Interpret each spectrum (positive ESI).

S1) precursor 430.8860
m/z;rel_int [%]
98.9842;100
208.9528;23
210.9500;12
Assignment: Reads as inorganic or metal-containing ion. Estimated probability 0.80. Eluted at 0.1 min.

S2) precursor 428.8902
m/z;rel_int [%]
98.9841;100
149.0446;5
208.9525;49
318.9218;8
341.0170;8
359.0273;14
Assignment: Likely Tris(1,3-dichloro-2-propyl) phosphate, O=P(OC(CCl)CCl)(OC(CCl)CCl)OC(CCl)CCl or a close isomer (C9H15Cl6O4P, [M+H]+). Estimated probability 0.77. Eluted at 0.2 min.
Annotated peaks: 208.9525: C3H8Cl2O4P+
Ranked candidates for C9H15Cl6O4P [M+H]+: Tris(1,3-dichloro-2-propyl) phosphate, O=P(OC(CCl)CCl)(OC(CCl)CCl)OC(CCl)CCl 40%; none of these 60%

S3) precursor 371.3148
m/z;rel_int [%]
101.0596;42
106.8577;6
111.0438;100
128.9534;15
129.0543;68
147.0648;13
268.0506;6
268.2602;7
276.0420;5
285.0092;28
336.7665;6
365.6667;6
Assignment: Likely formula C22H42O4 ([M+H]+, ion C22H43O4+). Estimated probability 0.97. Eluted at 0.3 min.
Annotated peaks: 101.0596: C5H9O2+; 111.0438: C6H7O2+; 129.0543: C6H9O3+; 147.0648: C6H11O4+
Ranked candidates for C22H42O4 [M+H]+: Di(2-ethylhexyl) adipate, CCCCC(CC)COC(=O)CCCCC(=O)OCC(CC)CCCC 30%; Dioctyl adipate, CCCCCCCCOC(=O)CCCCC(=O)OCCCCCCCC 7%; none of these 63%

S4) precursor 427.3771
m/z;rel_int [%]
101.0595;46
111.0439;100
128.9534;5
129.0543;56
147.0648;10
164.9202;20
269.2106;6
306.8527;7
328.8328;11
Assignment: Likely formula C26H50O4 ([M+H]+, ion C26H51O4+). Estimated probability 0.98. Eluted at 0.4 min.
Annotated peaks: 101.0595: C5H9O2+; 111.0439: C6H7O2+; 129.0543: C6H9O3+; 147.0648: C6H11O4+; 269.2106: C16H29O3+ (loss of C10H22O)
Ranked candidates for C26H50O4 [M+H]+: bis(8-methylnonyl) hexanedioate, CC(C)CCCCCCCOC(=O)CCCCC(=O)OCCCCCCCC(C)C 21%; didecyl hexanedioate, CCCCCCCCCCOC(=O)CCCCC(=O)OCCCCCCCCCC 8%; bis(5-methyl-2-propan-2-ylhexyl) hexanedioate, CC(C)CCC(COC(=O)CCCCC(=O)OCC(CCC(C)C)C(C)C)C(C)C 3%; none of these 68%

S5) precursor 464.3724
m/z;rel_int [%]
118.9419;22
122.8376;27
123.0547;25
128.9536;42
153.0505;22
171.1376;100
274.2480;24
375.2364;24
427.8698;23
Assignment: Likely formula C28H46O4 ([M+NH4]+, ion C28H50NO4+). Some main peaks are unassigned, so the spectrum may be mixed. Eluted at 0.6 min.

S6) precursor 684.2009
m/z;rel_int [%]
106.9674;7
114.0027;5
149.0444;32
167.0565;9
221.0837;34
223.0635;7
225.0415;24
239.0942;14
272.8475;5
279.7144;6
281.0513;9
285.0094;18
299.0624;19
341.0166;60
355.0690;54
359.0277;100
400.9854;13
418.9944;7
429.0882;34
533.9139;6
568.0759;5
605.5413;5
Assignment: Reads as siloxane background ion. Estimated probability 0.95. Eluted at 0.7 min.

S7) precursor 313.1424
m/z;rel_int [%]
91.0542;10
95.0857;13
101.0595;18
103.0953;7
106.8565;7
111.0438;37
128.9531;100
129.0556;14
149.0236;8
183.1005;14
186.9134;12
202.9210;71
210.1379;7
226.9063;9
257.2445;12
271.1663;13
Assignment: Ion formula probably C19H21O4+. The call may need more than this one scan. Eluted at 0.7 min.

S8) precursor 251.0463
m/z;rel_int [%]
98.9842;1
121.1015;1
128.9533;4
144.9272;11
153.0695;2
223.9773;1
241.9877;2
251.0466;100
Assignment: Reads as inorganic or metal-containing ion. Estimated probability 0.80. Eluted at 0.8 min.

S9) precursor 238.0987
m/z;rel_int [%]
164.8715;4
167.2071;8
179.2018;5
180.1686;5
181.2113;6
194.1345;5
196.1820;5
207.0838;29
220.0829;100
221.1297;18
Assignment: Ion formula C13H17ClNO+; adduct and structure open. This scan alone may not settle the call. Some main peaks are unassigned, so the spectrum may be mixed. Eluted at 0.9 min.

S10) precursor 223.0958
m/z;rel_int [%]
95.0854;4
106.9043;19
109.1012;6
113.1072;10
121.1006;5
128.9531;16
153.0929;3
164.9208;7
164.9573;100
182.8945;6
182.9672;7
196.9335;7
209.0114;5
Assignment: Ion formula probably C12H15O4+. The call may need more than this one scan. Some main peaks are unassigned, so the spectrum may be mixed. Eluted at 1.0 min.

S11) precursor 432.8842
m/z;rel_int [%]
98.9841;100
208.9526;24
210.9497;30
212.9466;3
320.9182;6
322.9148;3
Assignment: Reads as inorganic or metal-containing ion. Estimated probability 0.80. Eluted at 1.2 min.

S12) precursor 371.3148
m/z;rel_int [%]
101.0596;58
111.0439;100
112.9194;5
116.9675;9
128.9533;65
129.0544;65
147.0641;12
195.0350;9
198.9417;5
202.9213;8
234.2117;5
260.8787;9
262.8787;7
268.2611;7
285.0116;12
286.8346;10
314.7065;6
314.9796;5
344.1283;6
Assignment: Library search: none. Formula: undetermined. Fragments with one fitting formula: 111.0439 C6H7O2+, 101.0596 C5H9O2+. Eluted at 1.3 min.

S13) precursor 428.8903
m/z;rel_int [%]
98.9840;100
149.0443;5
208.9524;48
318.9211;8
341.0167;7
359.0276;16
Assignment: Likely Tris(1,3-dichloro-2-propyl) phosphate, O=P(OC(CCl)CCl)(OC(CCl)CCl)OC(CCl)CCl or a close isomer (C9H15Cl6O4P, [M+H]+). Estimated probability 0.77. Eluted at 1.4 min.
Annotated peaks: 208.9524: C3H8Cl2O4P+
Ranked candidates for C9H15Cl6O4P [M+H]+: Tris(1,3-dichloro-2-propyl) phosphate, O=P(OC(CCl)CCl)(OC(CCl)CCl)OC(CCl)CCl 40%; none of these 60%

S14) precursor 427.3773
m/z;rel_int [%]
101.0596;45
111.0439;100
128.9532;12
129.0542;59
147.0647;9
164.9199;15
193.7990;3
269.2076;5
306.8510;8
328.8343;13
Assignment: Likely formula C26H50O4 ([M+H]+, ion C26H51O4+). Likely class: Fatty Acyls. Estimated probability 0.97. Eluted at 1.4 min.
Annotated peaks: 101.0596: C5H9O2+; 111.0439: C6H7O2+; 129.0542: C6H9O3+; 147.0647: C6H11O4+
Ranked candidates for C26H50O4 [M+H]+: bis(8-methylnonyl) hexanedioate, CC(C)CCCCCCCOC(=O)CCCCC(=O)OCCCCCCCC(C)C 21%; didecyl hexanedioate, CCCCCCCCCCOC(=O)CCCCC(=O)OCCCCCCCCCC 8%; bis(5-methyl-2-propan-2-ylhexyl) hexanedioate, CC(C)CCC(COC(=O)CCCCC(=O)OCC(CCC(C)C)C(C)C)C(C)C 3%; none of these 68%

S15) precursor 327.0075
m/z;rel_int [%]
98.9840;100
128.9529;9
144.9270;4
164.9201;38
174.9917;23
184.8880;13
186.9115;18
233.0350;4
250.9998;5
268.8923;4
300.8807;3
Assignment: Ion formula probably C9H19Cl3O4P+. Estimated probability 0.57. Eluted at 1.7 min.
Ranked candidates for C9H18Cl3O4P [M+H]+: Tris(1-chloro-2-propyl)phosphate, CC(CCl)OP(=O)(OC(C)CCl)OC(C)CCl 20%; none of these 80%

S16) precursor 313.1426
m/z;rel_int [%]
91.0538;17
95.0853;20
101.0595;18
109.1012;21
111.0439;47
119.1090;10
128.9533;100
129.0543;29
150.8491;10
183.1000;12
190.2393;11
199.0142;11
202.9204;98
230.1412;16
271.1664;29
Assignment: Ion formula probably C19H21O4+. The call may need more than this one scan. Eluted at 1.8 min.

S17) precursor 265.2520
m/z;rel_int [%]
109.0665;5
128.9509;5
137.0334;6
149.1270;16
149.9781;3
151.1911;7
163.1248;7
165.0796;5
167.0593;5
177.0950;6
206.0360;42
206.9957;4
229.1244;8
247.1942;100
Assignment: Ion formula C18H33O+; adduct and structure open. This scan alone may not settle the call. Some main peaks are unassigned, so the spectrum may be mixed. Eluted at 2.2 min.

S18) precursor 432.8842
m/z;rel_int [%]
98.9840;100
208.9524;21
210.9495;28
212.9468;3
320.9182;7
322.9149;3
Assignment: Reads as inorganic or metal-containing ion. Estimated probability 0.80. Eluted at 2.3 min.

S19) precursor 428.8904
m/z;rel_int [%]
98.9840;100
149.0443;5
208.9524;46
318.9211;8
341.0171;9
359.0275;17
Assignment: Likely Tris(1,3-dichloro-2-propyl) phosphate, O=P(OC(CCl)CCl)(OC(CCl)CCl)OC(CCl)CCl or a close isomer (C9H15Cl6O4P, [M+H]+). Likely class: Organic phosphoric acids and derivatives. Estimated probability 0.77. Eluted at 2.5 min.
Annotated peaks: 208.9524: C3H8Cl2O4P+
Ranked candidates for C9H15Cl6O4P [M+H]+: Tris(1,3-dichloro-2-propyl) phosphate, O=P(OC(CCl)CCl)(OC(CCl)CCl)OC(CCl)CCl 40%; none of these 60%

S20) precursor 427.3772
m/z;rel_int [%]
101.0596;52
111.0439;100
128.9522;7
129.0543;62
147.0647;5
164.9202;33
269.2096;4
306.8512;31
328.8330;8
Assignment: Likely formula C26H50O4 ([M+H]+, ion C26H51O4+). Likely class: Fatty Acyls. Estimated probability 0.96. Eluted at 2.5 min.
Annotated peaks: 101.0596: C5H9O2+; 111.0439: C6H7O2+; 129.0543: C6H9O3+; 147.0647: C6H11O4+
Ranked candidates for C26H50O4 [M+H]+: bis(8-methylnonyl) hexanedioate, CC(C)CCCCCCCOC(=O)CCCCC(=O)OCCCCCCCC(C)C 21%; didecyl hexanedioate, CCCCCCCCCCOC(=O)CCCCC(=O)OCCCCCCCCCC 8%; bis(5-methyl-2-propan-2-ylhexyl) hexanedioate, CC(C)CCC(COC(=O)CCCCC(=O)OCC(CCC(C)C)C(C)C)C(C)C 3%; none of these 68%

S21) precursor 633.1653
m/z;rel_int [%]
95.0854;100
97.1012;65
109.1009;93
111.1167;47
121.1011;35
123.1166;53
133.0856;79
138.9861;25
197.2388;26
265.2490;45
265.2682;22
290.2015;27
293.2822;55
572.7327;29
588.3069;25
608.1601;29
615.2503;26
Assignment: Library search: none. Formula candidates: C21H40NaO16P2+ (score 0.09, explains 77%). Fragments with one fitting formula: 123.1166 C9H15+, 121.1011 C9H13+, 111.1167 C8H15+, 109.1009 C8H13+, 97.1012 C7H13+, 95.0854 C7H11+. Eluted at 3.1 min.

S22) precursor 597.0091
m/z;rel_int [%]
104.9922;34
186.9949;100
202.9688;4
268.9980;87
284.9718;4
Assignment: Probably not a sample metabolite as such: salt cluster ion, C14H21O14Na8+. Estimated probability 0.94. Eluted at 3.4 min.

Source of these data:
Species: Mus musculus
MS platform: LTQ Orbitrap Velos
Preparation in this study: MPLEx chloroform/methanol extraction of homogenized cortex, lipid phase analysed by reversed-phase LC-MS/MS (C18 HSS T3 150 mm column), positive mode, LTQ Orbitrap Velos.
Method: LC-MS/MS lipidomics, positive mode, C18 150 mm
Time: 4 days
Extract: MPLEx chloroform/methanol, lipid phase
Material: brain cortex
Strain: C57BL/6J
Treatment: mock (PBS)
Dataset: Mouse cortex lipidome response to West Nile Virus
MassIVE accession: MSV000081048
